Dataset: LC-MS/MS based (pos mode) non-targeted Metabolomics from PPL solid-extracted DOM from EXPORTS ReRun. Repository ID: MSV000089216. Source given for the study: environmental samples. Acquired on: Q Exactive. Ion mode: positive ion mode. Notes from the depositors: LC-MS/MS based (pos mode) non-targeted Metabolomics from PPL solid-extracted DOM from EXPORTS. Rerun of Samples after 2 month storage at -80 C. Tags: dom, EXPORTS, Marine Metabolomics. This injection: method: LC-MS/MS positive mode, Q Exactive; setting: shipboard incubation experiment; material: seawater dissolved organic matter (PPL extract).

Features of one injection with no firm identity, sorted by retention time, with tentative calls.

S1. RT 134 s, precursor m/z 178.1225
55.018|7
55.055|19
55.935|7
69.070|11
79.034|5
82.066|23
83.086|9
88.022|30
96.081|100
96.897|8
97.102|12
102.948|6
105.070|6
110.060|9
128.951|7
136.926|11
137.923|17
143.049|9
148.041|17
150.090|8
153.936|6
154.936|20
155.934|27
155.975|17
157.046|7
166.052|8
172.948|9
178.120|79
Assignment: Small ions: 110.060 C6H8NO+, 105.070 C8H9+, 97.102 C7H13+, 96.081 C6H10N+, 83.086 C6H11+, 82.066 C5H8N+, 69.070 C5H9+, 55.018 C3H3O+.

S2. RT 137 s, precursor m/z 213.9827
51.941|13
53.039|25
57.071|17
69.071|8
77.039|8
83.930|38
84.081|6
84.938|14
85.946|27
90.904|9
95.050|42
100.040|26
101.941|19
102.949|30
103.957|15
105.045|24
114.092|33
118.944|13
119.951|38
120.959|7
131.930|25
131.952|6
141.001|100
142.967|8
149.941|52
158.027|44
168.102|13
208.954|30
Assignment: Unknown.

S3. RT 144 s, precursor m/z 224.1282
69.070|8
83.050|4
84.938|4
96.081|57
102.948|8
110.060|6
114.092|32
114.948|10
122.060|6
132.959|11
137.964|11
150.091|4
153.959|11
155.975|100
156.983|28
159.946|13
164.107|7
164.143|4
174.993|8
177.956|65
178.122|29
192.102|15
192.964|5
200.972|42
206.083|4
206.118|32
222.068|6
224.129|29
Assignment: Best ion formula, uncertain: C12H18NO3+. Some main peaks are unassigned, so the spectrum may be mixed.

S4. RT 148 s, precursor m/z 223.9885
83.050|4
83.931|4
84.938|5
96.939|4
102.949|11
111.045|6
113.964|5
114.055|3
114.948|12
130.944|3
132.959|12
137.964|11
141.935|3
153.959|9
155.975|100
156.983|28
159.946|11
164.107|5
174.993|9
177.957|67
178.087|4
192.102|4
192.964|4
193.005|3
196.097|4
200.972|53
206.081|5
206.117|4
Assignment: Likely inorganic or metal-containing ion. Confidence 0.80.

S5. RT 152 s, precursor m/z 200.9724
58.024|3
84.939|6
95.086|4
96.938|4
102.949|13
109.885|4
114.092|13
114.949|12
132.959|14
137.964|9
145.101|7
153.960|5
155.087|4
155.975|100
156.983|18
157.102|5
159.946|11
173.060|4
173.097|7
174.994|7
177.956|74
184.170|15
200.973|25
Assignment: Likely inorganic or metal-containing ion. Confidence 0.80.

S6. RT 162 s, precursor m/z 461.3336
57.070|5 "C4H9+"
74.097|30 "C4H12N+"
75.100|5
84.081|7 "C5H10N+"
85.065|9 "C5H9O+"
114.092|44 "C6H12NO+"
114.838|4
130.086|19 "C6H12NO2+"
147.112|9 "C6H15N2O2+"
198.149|13 "C11H20NO2+"
219.254|21
233.086|4
240.121|5
243.143|8
243.170|100 "C12H23N2O3+"
244.153|8
260.197|6 "C12H26N3O3+"
303.345|5
352.224|5
370.234|28
388.244|22 "C18H34N3O6+ loss of C4H11N"
400.705|4
Assignment: Best ion formula, uncertain: C22H45N4O6+. Another ion of the same compound would help confirm this. Confidence 0.85.

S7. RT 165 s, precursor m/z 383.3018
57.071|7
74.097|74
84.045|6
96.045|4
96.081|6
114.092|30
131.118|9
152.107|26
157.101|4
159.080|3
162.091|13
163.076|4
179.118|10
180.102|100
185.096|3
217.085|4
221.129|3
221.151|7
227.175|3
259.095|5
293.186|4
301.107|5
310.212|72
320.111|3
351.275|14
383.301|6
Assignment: Small ions: 152.107 C9H14NO+, 131.118 C6H15N2O+, 114.092 C6H12NO+, 96.081 C6H10N+, 84.045 C4H6NO+, 74.097 C4H12N+, 57.071 C4H9+. Formula candidates: C20H39N4O3+, score 0.40.

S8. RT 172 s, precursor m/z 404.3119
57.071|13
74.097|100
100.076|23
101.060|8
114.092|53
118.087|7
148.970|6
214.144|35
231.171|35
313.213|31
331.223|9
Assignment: Formula candidates: C20H42N3O5+, score 0.83. If right, neutral C20H41N3O5, [M+H]+. If C20H42N3O5+: assigned ions: 331.223 C16H31N2O5+, 231.171 C11H23N2O3+, 214.144 C11H20NO3+, 118.087 C5H12NO2+, 114.092 C6H12NO+, 101.060 C5H9O2+, 100.076 C5H10NO+, 74.097 C4H12N+, 57.071 C4H9+.

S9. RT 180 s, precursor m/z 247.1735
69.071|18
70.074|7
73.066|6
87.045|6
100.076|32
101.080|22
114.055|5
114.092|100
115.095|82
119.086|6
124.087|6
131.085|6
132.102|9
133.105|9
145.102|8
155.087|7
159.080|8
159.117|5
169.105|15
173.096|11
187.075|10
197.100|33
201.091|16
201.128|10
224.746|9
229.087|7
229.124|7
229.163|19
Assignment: Best ion formula, uncertain: C12H24NO4+. The selected precursor is its M+1 isotope peak.

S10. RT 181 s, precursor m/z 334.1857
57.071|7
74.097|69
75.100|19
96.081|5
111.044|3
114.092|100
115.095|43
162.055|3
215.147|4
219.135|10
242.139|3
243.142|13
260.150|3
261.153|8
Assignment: Small ions: 114.092 C6H12NO+, 96.081 C6H10N+, 74.097 C4H12N+, 57.071 C4H9+.

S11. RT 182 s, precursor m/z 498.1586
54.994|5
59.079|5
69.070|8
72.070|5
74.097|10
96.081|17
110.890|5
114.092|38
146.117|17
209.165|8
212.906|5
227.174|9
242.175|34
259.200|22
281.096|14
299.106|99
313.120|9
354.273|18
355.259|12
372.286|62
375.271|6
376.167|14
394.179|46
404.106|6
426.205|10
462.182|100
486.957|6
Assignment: Small ions: 114.092 C6H12NO+, 96.081 C6H10N+, 74.097 C4H12N+, 69.070 C5H9+.

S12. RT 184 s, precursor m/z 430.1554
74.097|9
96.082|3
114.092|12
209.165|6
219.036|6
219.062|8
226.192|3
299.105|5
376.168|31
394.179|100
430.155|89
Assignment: Mass differences fit HCl to 394.179. Small ions: 114.092 C6H12NO+, 74.097 C4H12N+.

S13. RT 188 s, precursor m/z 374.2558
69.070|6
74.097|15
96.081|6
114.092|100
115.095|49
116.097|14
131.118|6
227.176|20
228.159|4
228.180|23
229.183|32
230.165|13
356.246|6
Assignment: Small ions: 131.118 C6H15N2O+, 114.092 C6H12NO+, 96.081 C6H10N+, 74.097 C4H12N+, 69.070 C5H9+.

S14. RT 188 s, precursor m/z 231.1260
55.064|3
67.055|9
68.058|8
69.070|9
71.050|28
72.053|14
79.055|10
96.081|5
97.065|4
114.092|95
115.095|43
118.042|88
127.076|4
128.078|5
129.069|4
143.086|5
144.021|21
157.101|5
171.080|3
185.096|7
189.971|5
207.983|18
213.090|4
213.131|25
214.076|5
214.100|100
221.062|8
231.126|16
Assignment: Mass differences fit NH3 to 214.100. Small ions: 114.092 C6H12NO+, 79.055 C6H7+, 69.070 C5H9+. Formula candidates: C11H20ClN2O+, score 0.13; C10H20N2O2P+, score 0.10.

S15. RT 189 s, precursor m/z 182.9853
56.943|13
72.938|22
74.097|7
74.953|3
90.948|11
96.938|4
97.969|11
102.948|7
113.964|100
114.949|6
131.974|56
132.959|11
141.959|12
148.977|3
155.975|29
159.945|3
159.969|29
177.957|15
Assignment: Likely inorganic or metal-containing ion. Confidence 0.80.

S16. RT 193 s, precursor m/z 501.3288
50.073|3
74.097|18 "C4H12N+"
96.081|6 "C6H10N+"
112.076|6 "C6H10NO+"
114.092|100 "C6H12NO+"
131.118|9 "C6H15N2O+"
146.120|3
194.118|6 "C11H16NO2+"
209.165|5 "C12H21N2O+"
226.191|5 "C12H24N3O+"
227.176|26 "C12H23N2O2+"
228.159|11
244.201|13
338.243|4
340.259|7
353.207|3
357.286|17 "C18H37N4O3+"
413.053|4
483.319|15 "C24H43N4O6+ loss of H2O"
Assignment: Ion C24H45N4O7+, likely [M+H]+ of C24H44N4O7; structure open. This scan alone may not settle the call. Confidence 0.77.

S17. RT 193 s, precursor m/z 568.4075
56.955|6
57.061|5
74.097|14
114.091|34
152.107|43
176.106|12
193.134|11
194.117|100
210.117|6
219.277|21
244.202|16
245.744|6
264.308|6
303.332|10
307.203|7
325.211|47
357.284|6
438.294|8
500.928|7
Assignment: Small ions: 152.107 C9H14NO+, 114.091 C6H12NO+, 74.097 C4H12N+.

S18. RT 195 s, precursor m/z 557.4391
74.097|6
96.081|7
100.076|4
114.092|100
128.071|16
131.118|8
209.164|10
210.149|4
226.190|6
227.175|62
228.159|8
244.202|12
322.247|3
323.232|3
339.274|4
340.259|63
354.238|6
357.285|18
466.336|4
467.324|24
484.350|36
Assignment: Small ions: 128.071 C6H10NO2+, 114.092 C6H12NO+, 96.081 C6H10N+, 74.097 C4H12N+.

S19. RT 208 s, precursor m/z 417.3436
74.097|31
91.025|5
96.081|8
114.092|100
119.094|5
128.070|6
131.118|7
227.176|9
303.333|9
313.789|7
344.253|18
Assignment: Small ions: 131.118 C6H15N2O+, 128.070 C6H10NO2+, 114.092 C6H12NO+, 96.081 C6H10N+, 74.097 C4H12N+.
